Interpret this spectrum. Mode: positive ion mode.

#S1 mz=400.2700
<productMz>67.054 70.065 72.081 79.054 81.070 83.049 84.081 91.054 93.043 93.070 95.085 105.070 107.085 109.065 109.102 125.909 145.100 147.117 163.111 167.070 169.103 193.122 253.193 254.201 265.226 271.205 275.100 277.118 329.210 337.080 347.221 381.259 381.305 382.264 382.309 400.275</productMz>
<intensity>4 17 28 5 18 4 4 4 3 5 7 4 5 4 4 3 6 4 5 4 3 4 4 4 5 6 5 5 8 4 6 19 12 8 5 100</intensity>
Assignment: Small ions: 147.117 C11H15+, 109.102 C8H13+, 109.065 C7H9O+, 107.085 C8H11+, 105.070 C8H9+, 95.085 C7H11+, 93.070 C7H9+, 91.054 C7H7+, 84.081 C5H10N+, 83.049 C5H7O+, 81.070 C6H9+, 79.054 C6H7+, 72.081 C4H10N+, 70.065 C4H8N+, 67.054 C5H7+. Possible markers: 70.065 (proline immonium). Retention time: 3.6 min.

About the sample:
Organism: Homo sapiens
Acquired on: Q Exactive
Preparation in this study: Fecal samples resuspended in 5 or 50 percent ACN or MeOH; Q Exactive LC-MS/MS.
Run details: material: feces; extract: 5% methanol
Title: Fecal characterization test dataset
